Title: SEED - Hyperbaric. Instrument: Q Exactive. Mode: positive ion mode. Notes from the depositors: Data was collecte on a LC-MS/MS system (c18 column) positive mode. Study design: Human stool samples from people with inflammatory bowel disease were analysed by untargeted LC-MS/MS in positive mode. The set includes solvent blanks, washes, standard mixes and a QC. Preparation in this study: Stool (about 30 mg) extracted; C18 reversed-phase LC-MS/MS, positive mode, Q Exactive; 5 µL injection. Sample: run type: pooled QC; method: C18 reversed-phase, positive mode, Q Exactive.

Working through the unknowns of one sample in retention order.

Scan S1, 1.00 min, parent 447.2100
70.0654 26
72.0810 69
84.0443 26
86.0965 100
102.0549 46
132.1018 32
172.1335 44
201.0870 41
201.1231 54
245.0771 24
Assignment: Ion C18H31N4O9+, likely [M+H]+ of C18H30N4O9; structure open.
Assigned peaks: 245.0771 C9H13N2O6+ | 201.1231 C9H17N2O3+ | 201.0870 C8H13N2O4+ | 172.1335 C9H18NO2+ | 132.1018 C6H14NO2+ | 102.0549 C4H8NO2+ | 86.0965 C5H12N+ | 84.0443 C4H6NO+ | 72.0810 C4H10N+ | 70.0654 C4H8N+

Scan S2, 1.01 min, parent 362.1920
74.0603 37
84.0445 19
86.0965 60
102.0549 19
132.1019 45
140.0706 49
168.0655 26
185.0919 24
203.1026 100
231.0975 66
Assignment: Tentatively Thr-Glu-Ile, CCC(C)C(NC(=O)C(CCC(=O)O)NC(=O)C(N)C(C)O)C(=O)O or a related isomer (C15H27N3O7, [M+H]+). Likely class: Polypeptides.
Chance of each structure for C15H27N3O7 [M+H]+: 25% Thr-Glu-Leu, CC(C)CC(NC(=O)C(CCC(=O)O)NC(=O)C(N)C(C)O)C(=O)O | 9% Thr-Glu-Ile, CCC(C)C(NC(=O)C(CCC(=O)O)NC(=O)C(N)C(C)O)C(=O)O | 66% other
Assigned peaks: 231.0975 C9H15N2O5+ | 203.1026 C8H15N2O4+ | 185.0919 C8H13N2O3+ | 168.0655 C8H10NO3+ | 140.0706 C7H10NO2+ | 132.1019 C6H14NO2+ | 102.0549 C4H8NO2+ | 86.0965 C5H12N+ | 84.0445 C4H6NO+ | 74.0603 C3H8NO+

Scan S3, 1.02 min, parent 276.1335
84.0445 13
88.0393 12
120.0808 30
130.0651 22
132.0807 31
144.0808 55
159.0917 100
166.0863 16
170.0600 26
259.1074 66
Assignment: Tentatively tryptophylalanine, CC(NC(=O)C(N)Cc1c[nH]c2ccccc12)C(=O)O or a related isomer (C14H17N3O3, [M+H]+).
Chance of each structure for C14H17N3O3 [M+H]+: 65% tryptophylalanine, CC(NC(=O)C(N)Cc1c[nH]c2ccccc12)C(=O)O | 4% Alanyl-tryptophan, CC(N)C(=O)NC(Cc1c[nH]c2ccccc12)C(=O)O | 31% other
Assigned peaks: 259.1074 C14H15N2O3+ | 170.0600 C11H8NO+ | 166.0863 C9H12NO2+ | 159.0917 C10H11N2+ | 144.0808 C10H10N+ | 132.0807 C9H10N+ | 130.0651 C9H8N+ | 120.0808 C8H10N+ | 88.0393 C3H6NO2+ | 84.0445 C4H6NO+

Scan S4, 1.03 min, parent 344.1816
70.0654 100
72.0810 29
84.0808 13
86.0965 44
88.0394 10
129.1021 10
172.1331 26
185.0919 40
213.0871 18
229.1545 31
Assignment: Tentatively Asp-Pro-Ile, CCC(C)C(NC(=O)C1CCCN1C(=O)C(N)CC(=O)O)C(=O)O or a related isomer (C15H25N3O6, [M+H]+).
Chance of each structure for C15H25N3O6 [M+H]+: 20% Asp-Pro-Ile, CCC(C)C(NC(=O)C1CCCN1C(=O)C(N)CC(=O)O)C(=O)O | 16% Asp-Pro-Leu, CC(C)CC(NC(=O)C1CCCN1C(=O)C(N)CC(=O)O)C(=O)O | 64% other
Assigned peaks: 229.1545 C11H21N2O3+ | 213.0871 C9H13N2O4+ | 185.0919 C8H13N2O3+ | 172.1331 C9H18NO2+ | 129.1021 C6H13N2O+ | 88.0394 C3H6NO2+ | 86.0965 C5H12N+ | 84.0808 C5H10N+ | 72.0810 C4H10N+ | 70.0654 C4H8N+

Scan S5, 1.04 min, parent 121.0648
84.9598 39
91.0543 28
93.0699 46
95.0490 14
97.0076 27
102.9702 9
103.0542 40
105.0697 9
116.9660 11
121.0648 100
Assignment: Ion formula C8H9O+; adduct and structure open. This scan alone may not settle the call.
Assigned peaks: 121.0648 C8H9O+ precursor | 103.0542 C8H7+ | 95.0490 C6H7O+ | 93.0699 C7H9+ | 91.0543 C7H7+

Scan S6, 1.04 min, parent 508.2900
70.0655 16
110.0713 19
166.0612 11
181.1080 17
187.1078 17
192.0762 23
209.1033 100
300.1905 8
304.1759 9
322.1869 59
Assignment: Ion C23H38N7O6+, likely [M+H]+ of C23H37N7O6; structure open. Likely class: Polypeptides.
Assigned peaks: 322.1869 C15H24N5O3+ | 209.1033 C9H13N4O2+ | 192.0762 C9H10N3O2+ | 187.1078 C8H15N2O3+ | 166.0612 C7H8N3O2+ | 110.0713 C5H8N3+ | 70.0655 C4H8N+

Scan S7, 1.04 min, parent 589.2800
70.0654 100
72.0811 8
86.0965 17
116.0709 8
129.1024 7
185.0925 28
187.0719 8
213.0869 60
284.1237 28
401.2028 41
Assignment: Ion C24H41N6O11+, likely [M+H]+ of C24H40N6O11; structure open.
Assigned peaks: 284.1237 C12H18N3O5+ | 213.0869 C9H13N2O4+ | 185.0925 C8H13N2O3+ | 129.1024 C6H13N2O+ | 116.0709 C5H10NO2+ | 86.0965 C5H12N+ | 72.0811 C4H10N+ | 70.0654 C4H8N+

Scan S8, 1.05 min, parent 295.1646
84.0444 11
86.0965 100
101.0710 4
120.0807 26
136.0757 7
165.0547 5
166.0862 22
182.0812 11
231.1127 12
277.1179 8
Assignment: Tentatively H-Leu-Tyr-OH, CC(C)CC(N)C(=O)NC(Cc1ccc(O)cc1)C(=O)O or a related isomer (C15H22N2O4, [M+H]+).
Chance of each structure for C15H22N2O4 [M+H]+: 56% H-Leu-Tyr-OH, CC(C)CC(N)C(=O)NC(Cc1ccc(O)cc1)C(=O)O | 11% Ile-Tyr, CCC(C)C(N)C(=O)NC(Cc1ccc(O)cc1)C(=O)O | 33% other
Assigned peaks: 231.1127 C13H15N2O2+ | 182.0812 C9H12NO3+ | 166.0862 C9H12NO2+ | 165.0547 C9H9O3+ | 136.0757 C8H10NO+ | 120.0807 C8H10N+ | 86.0965 C5H12N+ | 84.0444 C4H6NO+

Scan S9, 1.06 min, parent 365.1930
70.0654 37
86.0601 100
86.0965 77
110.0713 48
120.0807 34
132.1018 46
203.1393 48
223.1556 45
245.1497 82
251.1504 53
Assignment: Ion C15H29N2O8+, likely [M+H]+ of C15H28N2O8; structure open. This scan alone may not settle the call.
Assigned peaks: 251.1504 C14H21NO3+• | 245.1497 C11H21N2O4+ | 223.1556 C13H21NO2+• | 203.1393 C9H19N2O3+ | 132.1018 C6H14NO2+ | 120.0807 C8H10N+ | 86.0965 C5H12N+ | 86.0601 C4H8NO+ | 70.0654 C4H8N+

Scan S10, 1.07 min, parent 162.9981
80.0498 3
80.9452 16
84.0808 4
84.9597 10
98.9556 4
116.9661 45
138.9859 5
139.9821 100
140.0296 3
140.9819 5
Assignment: Likely inorganic or metal-containing ion.

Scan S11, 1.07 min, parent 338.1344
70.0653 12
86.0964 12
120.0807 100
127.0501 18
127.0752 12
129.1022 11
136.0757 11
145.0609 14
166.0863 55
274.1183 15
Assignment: Likely Gly-Asp-Phe, NCC(=O)NC(CC(=O)O)C(=O)NC(Cc1ccccc1)C(=O)O or a close isomer (C15H19N3O6, [M+H]+).
Chance of each structure for C15H19N3O6 [M+H]+: 72% Gly-Asp-Phe, NCC(=O)NC(CC(=O)O)C(=O)NC(Cc1ccccc1)C(=O)O | 28% other
Assigned peaks: 274.1183 C14H16N3O3+ | 166.0863 C9H12NO2+ | 145.0609 C5H9N2O3+ | 136.0757 C8H10NO+ | 129.1022 C6H13N2O+ | 127.0752 C7H11O2+ | 127.0501 C5H7N2O2+ | 120.0807 C8H10N+ | 86.0964 C5H12N+ | 70.0653 C4H8N+

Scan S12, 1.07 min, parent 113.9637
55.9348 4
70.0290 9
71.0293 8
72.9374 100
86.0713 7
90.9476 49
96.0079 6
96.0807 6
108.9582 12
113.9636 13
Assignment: Likely iron adduct ion: FeC2H4NO+.

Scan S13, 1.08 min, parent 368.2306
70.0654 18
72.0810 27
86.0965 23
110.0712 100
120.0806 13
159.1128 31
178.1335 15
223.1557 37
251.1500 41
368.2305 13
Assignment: Low-mass fragments fit 159.1128 C7H15N2O2+, 120.0806 C8H10N+, 110.0712 C5H8N3+, 86.0965 C5H12N+, 72.0810 C4H10N+, 70.0654 C4H8N+. Commonly read as 110.0712 (histidine immonium), 86.0965 (leucine or isoleucine immonium), 70.0654 (proline immonium), though other structures fit.

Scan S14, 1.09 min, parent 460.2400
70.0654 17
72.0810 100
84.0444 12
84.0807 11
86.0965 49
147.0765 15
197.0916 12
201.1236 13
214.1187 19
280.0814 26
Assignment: Ion C19H34N5O8+, likely [M+H]+ of C19H33N5O8; structure open.
Assigned peaks: 214.1187 C9H16N3O3+ | 201.1236 C9H17N2O3+ | 197.0916 C9H13N2O3+ | 147.0765 C5H11N2O3+ | 86.0965 C5H12N+ | 84.0807 C5H10N+ | 84.0444 C4H6NO+ | 72.0810 C4H10N+ | 70.0654 C4H8N+

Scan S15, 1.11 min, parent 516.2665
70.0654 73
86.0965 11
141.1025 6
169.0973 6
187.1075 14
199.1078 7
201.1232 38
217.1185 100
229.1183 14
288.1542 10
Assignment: Tentatively CC(C)CC(N)C(=O)NC(CC(=O)O)C(=O)NC(C)C(=O)N1CCCC1C(=O)NC(C(=O)O)C(C)O or a related isomer (C22H37N5O9, [M+H]+). Likely class: Polypeptides.
Assigned peaks: 288.1542 C12H22N3O5+ | 229.1183 C10H17N2O4+ | 217.1185 C9H17N2O4+ | 201.1232 C9H17N2O3+ | 199.1078 C9H15N2O3+ | 187.1075 C8H15N2O3+ | 169.0973 C8H13N2O2+ | 141.1025 C7H13N2O+ | 86.0965 C5H12N+ | 70.0654 C4H8N+

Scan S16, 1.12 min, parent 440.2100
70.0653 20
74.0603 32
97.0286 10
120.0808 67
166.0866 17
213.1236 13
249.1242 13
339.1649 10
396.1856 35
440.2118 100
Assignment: Ion C17H31N5NaO7+, likely [M+Na]+ of C17H31N5O7; structure open. This ion alone may not settle the call.
Assigned peaks: 440.2118 C17H31N5NaO7+ precursor | 396.1856 C15H27N5NaO6+ | 213.1236 C10H17N2O3+ | 166.0866 C9H12NO2+ | 120.0808 C8H10N+ | 97.0286 C5H5O2+ | 74.0603 C3H8NO+ | 70.0653 C4H8N+

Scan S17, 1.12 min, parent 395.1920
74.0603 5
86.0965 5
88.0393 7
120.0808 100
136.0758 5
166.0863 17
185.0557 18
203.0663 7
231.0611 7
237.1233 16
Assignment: Ion C18H27N4O6+, likely [M+H]+ of C18H26N4O6; structure open. This scan alone may not settle the call.
Assigned peaks: 237.1233 C12H17N2O3+ | 231.0611 C8H11N2O6+ | 203.0663 C7H11N2O5+ | 185.0557 C7H9N2O4+ | 166.0863 C9H12NO2+ | 136.0758 C8H10NO+ | 120.0808 C8H10N+ | 88.0393 C3H6NO2+ | 86.0965 C5H12N+ | 74.0603 C3H8NO+

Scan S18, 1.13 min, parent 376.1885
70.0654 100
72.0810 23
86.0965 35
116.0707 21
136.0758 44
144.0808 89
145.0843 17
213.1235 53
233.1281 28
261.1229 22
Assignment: Tentatively Tyr-Pro-Pro, NC(Cc1ccc(O)cc1)C(=O)N1CCCC1C(=O)N1CCCC1C(=O)O or a related isomer (C19H25N3O5, [M+H]+).
Chance of each structure for C19H25N3O5 [M+H]+: 52% Tyr-Pro-Pro, NC(Cc1ccc(O)cc1)C(=O)N1CCCC1C(=O)N1CCCC1C(=O)O | 48% other
Assigned peaks: 261.1229 C14H17N2O3+ | 233.1281 C13H17N2O2+ | 213.1235 C10H17N2O3+ | 144.0808 C10H10N+ | 136.0758 C8H10NO+ | 116.0707 C5H10NO2+ | 86.0965 C5H12N+ | 72.0810 C4H10N+ | 70.0654 C4H8N+

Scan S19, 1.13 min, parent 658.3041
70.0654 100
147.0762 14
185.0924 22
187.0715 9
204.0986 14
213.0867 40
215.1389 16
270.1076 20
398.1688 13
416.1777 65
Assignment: Tentatively CC(C)CC(NC(=O)C(N)CCC(=O)O)C(=O)N1CCCC1C(=O)NC(CC(=O)O)C(=O)NCC(=O)NC(CCC(N)=O)C(=O)O or a related isomer (C27H43N7O12, [M+H]+). Likely class: Polypeptides.
Chance of each structure for C27H43N7O12 [M+H]+: 38% CC(C)CC(NC(=O)C(N)CCC(=O)O)C(=O)N1CCCC1C(=O)NC(CC(=O)O)C(=O)NCC(=O)NC(CCC(N)=O)C(=O)O | 7% CCC(C)C(NC(=O)C(N)CCC(=O)O)C(=O)N1CCCC1C(=O)NC(CC(=O)O)C(=O)NCC(=O)NC(CCC(N)=O)C(=O)O (in silico) | 55% other
Assigned peaks: 270.1076 C11H16N3O5+ | 215.1389 C10H19N2O3+ | 213.0867 C9H13N2O4+ | 187.0715 C7H11N2O4+ | 185.0924 C8H13N2O3+ | 147.0762 C5H11N2O3+ | 70.0654 C4H8N+

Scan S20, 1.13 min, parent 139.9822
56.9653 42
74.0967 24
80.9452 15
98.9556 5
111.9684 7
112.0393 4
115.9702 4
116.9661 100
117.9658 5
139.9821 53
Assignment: Likely inorganic or metal-containing ion.

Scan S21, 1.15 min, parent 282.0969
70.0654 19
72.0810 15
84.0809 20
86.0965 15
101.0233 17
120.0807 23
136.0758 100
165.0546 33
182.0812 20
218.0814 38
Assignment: [M+H]+ of C13H15NO6, probably O=C(O)CCC(=O)NC(Cc1ccc(O)cc1)C(=O)O. Likely class: Carboxylic acids and derivatives.
Chance of each structure for C13H15NO6 [M+H]+: 71% O=C(O)CCC(=O)NC(Cc1ccc(O)cc1)C(=O)O | 29% other
Assigned peaks: 218.0814 C12H12NO3+ | 182.0812 C9H12NO3+ (*NC(Cc1ccc(O)cc1)C(=O)O) | 165.0546 C9H9O3+ (*C(Cc1ccc(O)cc1)C(=O)O) | 136.0758 C8H10NO+ tyrosine immonium | 120.0807 C8H10N+ phenylalanine immonium | 101.0233 C4H5O3+ (*C(=O)CCC(=O)O) | 86.0965 C5H12N+ | 84.0809 C5H10N+ | 72.0810 C4H10N+ | 70.0654 C4H8N+

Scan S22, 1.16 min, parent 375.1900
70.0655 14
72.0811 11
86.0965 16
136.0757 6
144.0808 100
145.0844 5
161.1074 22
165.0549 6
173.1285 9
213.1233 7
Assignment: Low-mass fragments fit 173.1285 C8H17N2O2+, 161.1074 C10H13N2+, 144.0808 C10H10N+, 136.0757 C8H10NO+, 86.0965 C5H12N+, 72.0811 C4H10N+, 70.0655 C4H8N+. Commonly read as 86.0965 (leucine or isoleucine immonium), though other structures fit. Ranked ion formulas (unconfirmed): C20H27N2O5+ (score 0.12, explains 93%).

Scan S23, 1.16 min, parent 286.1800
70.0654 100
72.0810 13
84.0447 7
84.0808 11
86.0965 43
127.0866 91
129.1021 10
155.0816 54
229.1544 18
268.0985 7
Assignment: Low-mass fragments fit 86.0965 C5H12N+, 84.0808 C5H10N+, 84.0447 C4H6NO+, 72.0810 C4H10N+, 70.0654 C4H8N+. Commonly read as 86.0965 (leucine or isoleucine immonium), 70.0654 (proline immonium), though other structures fit.

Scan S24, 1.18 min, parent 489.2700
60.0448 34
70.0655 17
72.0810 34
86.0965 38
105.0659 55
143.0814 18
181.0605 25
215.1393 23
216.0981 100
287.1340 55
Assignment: Ion formula probably C25H37N4O6+. This spectrum alone may not be enough to confirm it.
Assigned peaks: 287.1340 C11H19N4O5+ | 216.0981 C8H14N3O4+ | 215.1393 C10H19N2O3+ | 181.0605 C8H9N2O3+ | 143.0814 C6H11N2O2+ | 105.0659 C3H9N2O2+ | 86.0965 C5H12N+ | 72.0810 C4H10N+ | 70.0655 C4H8N+ | 60.0448 C2H6NO+

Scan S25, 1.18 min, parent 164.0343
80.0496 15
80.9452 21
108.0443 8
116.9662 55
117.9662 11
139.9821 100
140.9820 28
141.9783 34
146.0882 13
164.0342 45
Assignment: Ion formula probably C8H6NO3+. This scan alone may not settle the call. Some main peaks are unassigned, so the spectrum may be mixed.

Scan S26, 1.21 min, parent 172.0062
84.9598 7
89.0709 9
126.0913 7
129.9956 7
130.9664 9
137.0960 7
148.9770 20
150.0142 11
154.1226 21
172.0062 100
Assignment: Ion formula probably C6H6NO3S+. This ion alone may not settle the call.

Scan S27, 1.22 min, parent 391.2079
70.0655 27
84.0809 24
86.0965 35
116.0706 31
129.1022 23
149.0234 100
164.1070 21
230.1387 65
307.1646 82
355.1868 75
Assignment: Ion C17H31N2O8+, likely [M+H]+ of C17H30N2O8; structure open. This scan alone may not settle the call.
Chance of each structure for C17H30N2O8 [M+H]+: 12% CC(C)CC(NCC(=O)C(O)C(O)C(O)CO)C(=O)N1CCCC1C(=O)O (in silico) | 88% other
Assigned peaks: 355.1868 C17H27N2O6+ | 307.1646 C16H23N2O4+ | 230.1387 C11H20NO4+ | 164.1070 C10H14NO+ | 149.0234 C8H5O3+ | 129.1022 C6H13N2O+ | 116.0706 C5H10NO2+ | 86.0965 C5H12N+ | 84.0809 C5H10N+ | 70.0655 C4H8N+

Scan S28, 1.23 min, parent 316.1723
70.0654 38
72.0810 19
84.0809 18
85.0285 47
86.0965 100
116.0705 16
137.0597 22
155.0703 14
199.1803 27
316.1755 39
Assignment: Ion formula probably C15H26NO6+.
Assigned peaks: 316.1755 C15H26NO6+ precursor | 155.0703 C8H11O3+ | 137.0597 C8H9O2+ | 116.0705 C5H10NO2+ | 86.0965 C5H12N+ | 85.0285 C4H5O2+ | 84.0809 C5H10N+ | 72.0810 C4H10N+ | 70.0654 C4H8N+

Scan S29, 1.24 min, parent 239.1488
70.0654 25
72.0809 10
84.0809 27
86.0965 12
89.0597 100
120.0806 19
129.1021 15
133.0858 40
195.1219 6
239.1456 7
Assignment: Low-mass fragments fit 120.0806 C8H10N+, 89.0597 C4H9O2+, 86.0965 C5H12N+, 84.0809 C5H10N+, 72.0809 C4H10N+, 70.0654 C4H8N+. Commonly read as 120.0806 (phenylalanine immonium), 89.0597 (polyethylene glycol unit), 84.0809 (lysine or pipecolate immonium), though other structures fit.

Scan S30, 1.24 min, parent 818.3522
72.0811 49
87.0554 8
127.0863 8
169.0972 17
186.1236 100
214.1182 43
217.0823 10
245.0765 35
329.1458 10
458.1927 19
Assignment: Low-mass fragments fit 169.0972 C8H13N2O2+, 87.0554 C3H7N2O+, 72.0811 C4H10N+.

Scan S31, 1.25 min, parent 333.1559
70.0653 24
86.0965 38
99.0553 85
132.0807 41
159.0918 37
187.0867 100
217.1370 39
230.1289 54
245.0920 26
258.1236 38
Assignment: Likely CC(N)C(=O)NC(Cc1c[nH]c2ccccc12)C(=O)NCC(=O)O or a close isomer (C16H20N4O4, [M+H]+).
Chance of each structure for C16H20N4O4 [M+H]+: 72% CC(N)C(=O)NC(Cc1c[nH]c2ccccc12)C(=O)NCC(=O)O | 28% other
Assigned peaks: 258.1236 C14H16N3O2+ | 245.0920 C13H13N2O3+ | 230.1289 C13H16N3O+ | 187.0867 C11H11N2O+ | 159.0918 C10H11N2+ | 132.0807 C9H10N+ | 99.0553 C4H7N2O+ | 86.0965 C5H12N+ | 70.0653 C4H8N+

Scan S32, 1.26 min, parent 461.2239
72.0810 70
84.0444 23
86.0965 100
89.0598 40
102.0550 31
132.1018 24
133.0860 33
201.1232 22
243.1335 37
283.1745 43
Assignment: Ion C19H33N4O9+, likely [M+H]+ of C19H32N4O9; structure open. This scan alone may not settle the call.
Assigned peaks: 283.1745 C12H27O7+ | 243.1335 C11H19N2O4+ | 201.1232 C9H17N2O3+ | 133.0860 C6H13O3+ | 132.1018 C6H14NO2+ | 102.0550 C4H8NO2+ | 89.0598 C4H9O2+ | 86.0965 C5H12N+ | 84.0444 C4H6NO+ | 72.0810 C4H10N+

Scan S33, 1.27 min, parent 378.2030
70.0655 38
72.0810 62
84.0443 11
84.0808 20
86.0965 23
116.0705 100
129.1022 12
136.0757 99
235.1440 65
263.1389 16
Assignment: Tentatively Tyr-Val-Pro, CC(C)C(NC(=O)C(N)Cc1ccc(O)cc1)C(=O)N1CCCC1C(=O)O or a related isomer (C19H27N3O5, [M+H]+).
Chance of each structure for C19H27N3O5 [M+H]+: 27% Val-Tyr-Pro, CC(C)C(N)C(=O)NC(Cc1ccc(O)cc1)C(=O)N1CCCC1C(=O)O | 20% Tyr-Val-Pro, CC(C)C(NC(=O)C(N)Cc1ccc(O)cc1)C(=O)N1CCCC1C(=O)O | 53% other
Assigned peaks: 263.1389 C14H19N2O3+ | 235.1440 C13H19N2O2+ | 136.0757 C8H10NO+ | 129.1022 C6H13N2O+ | 116.0705 C5H10NO2+ | 86.0965 C5H12N+ | 84.0808 C5H10N+ | 84.0443 C4H6NO+ | 72.0810 C4H10N+ | 70.0655 C4H8N+

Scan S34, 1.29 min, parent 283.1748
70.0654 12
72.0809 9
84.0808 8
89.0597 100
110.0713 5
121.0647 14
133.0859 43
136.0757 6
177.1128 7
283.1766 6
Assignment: Low-mass fragments fit 136.0757 C8H10NO+, 133.0859 C6H13O3+, 89.0597 C4H9O2+, 84.0808 C5H10N+, 72.0809 C4H10N+, 70.0654 C4H8N+. Commonly read as 133.0859 (polyethylene glycol unit), 89.0597 (polyethylene glycol unit), though other structures fit.
